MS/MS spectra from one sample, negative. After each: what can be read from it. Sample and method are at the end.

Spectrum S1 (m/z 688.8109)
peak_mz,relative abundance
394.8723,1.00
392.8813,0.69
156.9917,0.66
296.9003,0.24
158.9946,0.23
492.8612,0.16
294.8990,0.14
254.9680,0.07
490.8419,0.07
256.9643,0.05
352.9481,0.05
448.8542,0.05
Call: Reads as inorganic or metal-containing ion. RT 4.8 min.

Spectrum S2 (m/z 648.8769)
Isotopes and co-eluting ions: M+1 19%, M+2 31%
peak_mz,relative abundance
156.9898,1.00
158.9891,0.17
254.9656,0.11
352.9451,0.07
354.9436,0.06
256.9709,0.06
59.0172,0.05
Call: Probably not a sample metabolite as such: salt cluster ion, C11H13O18Na6K2-. RT 4.9 min.

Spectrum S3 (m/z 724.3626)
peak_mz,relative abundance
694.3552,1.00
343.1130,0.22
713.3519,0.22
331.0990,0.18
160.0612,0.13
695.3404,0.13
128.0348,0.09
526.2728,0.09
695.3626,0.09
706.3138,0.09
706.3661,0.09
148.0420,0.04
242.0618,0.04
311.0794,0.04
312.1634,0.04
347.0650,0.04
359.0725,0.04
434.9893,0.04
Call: Precursor loses CH2O to 694.3552. Low-mass fragments fit 128.0348 C5H6NO3-. Tentative formulas, best first: C47H50NO6-, score 0.12. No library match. RT 4.7 min.

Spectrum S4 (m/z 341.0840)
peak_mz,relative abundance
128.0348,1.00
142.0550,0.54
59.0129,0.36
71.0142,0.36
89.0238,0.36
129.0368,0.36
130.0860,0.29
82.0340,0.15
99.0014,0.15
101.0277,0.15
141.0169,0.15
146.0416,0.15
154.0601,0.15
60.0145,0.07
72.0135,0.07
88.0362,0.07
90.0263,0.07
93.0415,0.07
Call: Low-mass fragments fit 128.0348 C5H6NO3-, 89.0238 C3H5O3-, 71.0142 C3H3O2-, 59.0129 C2H3O2-. Often a marker: 89.0238 (lactate); isomers are possible. Formula: undetermined. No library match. RT 4.7 min.

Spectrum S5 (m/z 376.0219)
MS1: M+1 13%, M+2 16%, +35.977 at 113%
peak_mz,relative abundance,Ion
180.0660,1.00,C9H10NO3-
218.0214,0.85,
163.0400,0.07,C9H7O3-
Call: Tentative composition C17H15BrNO4-. RT 4.9 min.
Possible structures for C17H16BrNO4 [M-H]- (probability): 9% O=C(Cc1ccc(Br)cc1)NC(Cc1ccc(O)cc1)C(=O)O | 9% O=C(Cc1ccccc1Br)NC(Cc1ccc(O)cc1)C(=O)O (in silico) | 82% none of these

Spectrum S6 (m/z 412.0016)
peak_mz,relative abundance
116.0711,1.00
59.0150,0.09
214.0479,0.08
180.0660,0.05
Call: Low-mass fragments fit 116.0711 C5H10NO2-, 59.0150 C2H3O2-. Tentative formulas, best first: C12H14NO11S2-, score 0.35. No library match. RT 4.9 min.

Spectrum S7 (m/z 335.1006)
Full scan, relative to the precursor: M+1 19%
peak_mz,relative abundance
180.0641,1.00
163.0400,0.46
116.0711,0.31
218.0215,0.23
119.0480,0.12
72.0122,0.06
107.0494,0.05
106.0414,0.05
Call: Low-mass fragments fit 116.0711 C5H10NO2-. Tentative formulas, best first: C14H15N4O6-, score 0.12. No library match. RT 4.9 min.

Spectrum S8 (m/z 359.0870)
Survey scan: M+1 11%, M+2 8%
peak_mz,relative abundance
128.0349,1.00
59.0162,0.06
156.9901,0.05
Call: Low-mass fragments fit 128.0349 C5H6NO3-. Tentative formulas, best first: C17H15N2O7-, score 0.14. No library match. RT 4.8 min.

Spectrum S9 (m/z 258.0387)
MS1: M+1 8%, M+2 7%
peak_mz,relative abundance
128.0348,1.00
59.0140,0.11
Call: Tentative formulas, best first: C6H13NO8P-, score 0.55; C13H8NO5-, score 0.24; C11H7F3NO3-, score 0.13. Assuming C6H13NO8P-: assigned ions: 128.0348 C5H6NO3-, 59.0140 C2H3O2-. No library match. RT 4.8 min.

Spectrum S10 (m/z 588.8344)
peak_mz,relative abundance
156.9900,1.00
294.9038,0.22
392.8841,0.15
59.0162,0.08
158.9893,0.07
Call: Probably not a sample metabolite as such: salt cluster ion, C8H7O14ClF3Na4K2-. RT 4.8 min.

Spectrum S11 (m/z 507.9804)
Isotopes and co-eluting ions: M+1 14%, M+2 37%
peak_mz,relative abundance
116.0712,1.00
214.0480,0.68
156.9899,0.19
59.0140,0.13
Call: Low-mass fragments fit 116.0712 C5H10NO2-, 59.0140 C2H3O2-. Tentative formulas, best first: C13H15ClNO16S-, score 0.08. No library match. RT 4.9 min.

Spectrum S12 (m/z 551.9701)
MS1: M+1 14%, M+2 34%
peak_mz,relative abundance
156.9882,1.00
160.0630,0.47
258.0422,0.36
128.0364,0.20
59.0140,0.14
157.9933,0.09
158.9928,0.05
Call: Low-mass fragments fit 59.0140 C2H3O2-. Tentative formulas, best first: C15H12N3O16P2-, score 0.16. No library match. RT 4.8 min.

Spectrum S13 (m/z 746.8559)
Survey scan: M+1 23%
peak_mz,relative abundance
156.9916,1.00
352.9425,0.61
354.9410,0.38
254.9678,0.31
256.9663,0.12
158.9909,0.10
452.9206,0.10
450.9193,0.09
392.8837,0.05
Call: Probably not a sample metabolite as such: salt cluster ion, C11H16O22PNa6K2-. RT 4.9 min.

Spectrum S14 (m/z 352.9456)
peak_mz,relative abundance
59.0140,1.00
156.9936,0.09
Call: Probably not a sample metabolite as such: salt cluster ion, C6H12O10PK2-. RT 4.8 min.

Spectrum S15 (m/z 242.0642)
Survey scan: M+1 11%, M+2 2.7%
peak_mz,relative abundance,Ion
128.0332,1.00,C3H7NNaO3-
130.0876,0.28,C6H12NO2-
59.0172,0.09,
45.9926,0.06,
74.0258,0.06,C2H4NO2-
Call: Tentative composition C8H13NNaO6-. This ion alone may not settle the call. RT 4.8 min.

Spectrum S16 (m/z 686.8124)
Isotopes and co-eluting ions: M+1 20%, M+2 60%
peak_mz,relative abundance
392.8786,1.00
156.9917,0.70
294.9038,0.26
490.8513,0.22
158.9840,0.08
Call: Reads as inorganic or metal-containing ion. This scan alone may not settle the call. RT 4.8 min.

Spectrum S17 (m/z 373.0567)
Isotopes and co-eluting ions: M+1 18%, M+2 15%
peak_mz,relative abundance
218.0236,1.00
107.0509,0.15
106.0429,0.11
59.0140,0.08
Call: Low-mass fragments fit 107.0509 C7H7O-, 59.0140 C2H3O2-. Formula: undetermined. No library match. RT 4.9 min.

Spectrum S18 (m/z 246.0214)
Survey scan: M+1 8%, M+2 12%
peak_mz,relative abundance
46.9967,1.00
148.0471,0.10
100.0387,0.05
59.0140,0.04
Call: Tentative formulas, best first: C12H8NO3S-, score 0.08. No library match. RT 4.8 min.

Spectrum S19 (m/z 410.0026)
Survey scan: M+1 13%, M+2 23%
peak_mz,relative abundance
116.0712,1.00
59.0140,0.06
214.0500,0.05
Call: Low-mass fragments fit 116.0712 C5H10NO2-, 59.0140 C2H3O2-. Formula: undetermined. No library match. RT 4.9 min.

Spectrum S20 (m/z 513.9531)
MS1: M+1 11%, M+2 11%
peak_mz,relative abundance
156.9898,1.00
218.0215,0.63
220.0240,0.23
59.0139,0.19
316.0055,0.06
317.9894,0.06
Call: Low-mass fragments fit 59.0139 C2H3O2-. Tentative formulas, best first: C12H10N3O16P2-, score 0.37. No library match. RT 4.9 min.

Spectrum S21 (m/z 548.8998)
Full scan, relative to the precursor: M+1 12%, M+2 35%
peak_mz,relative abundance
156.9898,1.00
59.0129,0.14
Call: Probably not a sample metabolite as such: salt cluster ion, C6H8O14F6P2Na3-. RT 4.9 min.

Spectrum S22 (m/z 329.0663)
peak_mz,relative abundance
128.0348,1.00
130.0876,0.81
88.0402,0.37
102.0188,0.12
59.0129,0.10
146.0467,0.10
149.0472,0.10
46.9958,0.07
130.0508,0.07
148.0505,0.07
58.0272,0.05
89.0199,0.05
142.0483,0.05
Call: Low-mass fragments fit 130.0508 C5H8NO3-, 128.0348 C5H6NO3-, 102.0188 C3H4NO3-, 88.0402 C3H6NO2-, 59.0129 C2H3O2-. Formula: undetermined. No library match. RT 4.7 min.

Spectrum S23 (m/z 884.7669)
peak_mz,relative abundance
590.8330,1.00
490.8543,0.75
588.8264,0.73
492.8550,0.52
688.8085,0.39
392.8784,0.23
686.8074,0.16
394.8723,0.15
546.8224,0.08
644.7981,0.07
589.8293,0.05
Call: Probably not a sample metabolite as such: salt cluster ion, C10H14O28S2Na7K2-. RT 4.8 min.

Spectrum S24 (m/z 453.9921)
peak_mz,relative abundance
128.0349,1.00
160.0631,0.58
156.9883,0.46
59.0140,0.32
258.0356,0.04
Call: Low-mass fragments fit 128.0349 C5H6NO3-, 59.0140 C2H3O2-. Formula: undetermined. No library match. RT 4.8 min.

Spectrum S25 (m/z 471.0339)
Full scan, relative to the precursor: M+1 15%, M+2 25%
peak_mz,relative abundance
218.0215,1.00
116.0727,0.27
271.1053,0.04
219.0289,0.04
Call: Low-mass fragments fit 116.0727 C5H10NO2-. Tentative formulas, best first: C12H17N4O12P2-, score 0.28. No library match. RT 4.9 min.

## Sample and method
Source: Homo sapiens
MS platform: ABI Sciex 6600 TripleTOF
Run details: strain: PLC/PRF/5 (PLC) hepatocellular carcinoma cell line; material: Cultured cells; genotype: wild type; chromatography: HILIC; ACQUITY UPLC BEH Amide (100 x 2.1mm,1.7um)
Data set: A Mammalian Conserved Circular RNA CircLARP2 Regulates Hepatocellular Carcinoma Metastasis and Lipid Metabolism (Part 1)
